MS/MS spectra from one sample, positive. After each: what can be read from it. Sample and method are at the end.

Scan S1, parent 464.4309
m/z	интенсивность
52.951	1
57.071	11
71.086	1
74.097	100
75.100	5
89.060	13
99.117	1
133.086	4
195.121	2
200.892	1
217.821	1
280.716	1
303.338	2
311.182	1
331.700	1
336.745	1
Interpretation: Low-mass fragments fit 89.060 C4H9O2+, 74.097 C4H12N+. No formula scored well. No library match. Retention time: 10.6 min.

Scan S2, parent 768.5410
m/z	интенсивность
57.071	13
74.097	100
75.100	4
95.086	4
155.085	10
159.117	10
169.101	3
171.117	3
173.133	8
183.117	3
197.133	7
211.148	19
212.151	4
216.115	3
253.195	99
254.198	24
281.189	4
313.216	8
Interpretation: Low-mass fragments fit 173.133 C13H17+, 159.117 C12H15+, 155.085 C12H11+, 74.097 C4H12N+. No formula scored well. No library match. Retention time: 10.7 min.

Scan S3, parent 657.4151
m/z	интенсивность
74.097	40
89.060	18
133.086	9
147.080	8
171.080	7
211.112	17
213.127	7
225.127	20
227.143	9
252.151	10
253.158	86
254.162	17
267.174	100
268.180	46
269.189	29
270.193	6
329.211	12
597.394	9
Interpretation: C42H57O6+; most likely C42H56O6 as [M+H]+. No structure assigned. This scan alone may not settle the call. Retention time: 10.7 min.
Candidates for C42H56O6 [M+H]+, with the chance of each: 15% Hispidanin B, C=C1CCC2C(C)(C)CCCC2(C(=O)O)C1CC1C(C)=CCCC12C(=O)Oc1ccc3c(c12)C(OC(C)=O)CC1C(C)(C)CCCC31C; 4% CC(=O)OC1CC2C(C)(C)CCCC2(C)c2ccc3c(c21)C1(CCC=C(C)C1CC1C2(C)CCC4C(C)(C)CCCC41C(=O)O2)C(=O)O3; 81% something else
Annotated peaks: m/z 147.080 C10H11O+; m/z 171.080 C12H11O+; m/z 211.112 C15H15O+; m/z 213.127 C15H17O+; m/z 225.127 C16H17O+; m/z 227.143 C16H19O+; m/z 253.158 C18H21O+; m/z 267.174 C19H23O+; m/z 597.394 C40H53O4+

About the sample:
Source given for the study: environmental samples
Acquired on: Q Exactive HF
Preparation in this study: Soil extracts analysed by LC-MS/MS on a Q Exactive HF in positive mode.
Setting: forest
Method: positive mode LC-MS/MS, Q Exactive HF
Material: forest soil
Project: Tuebingen Forest Soil Meta-Metabolome
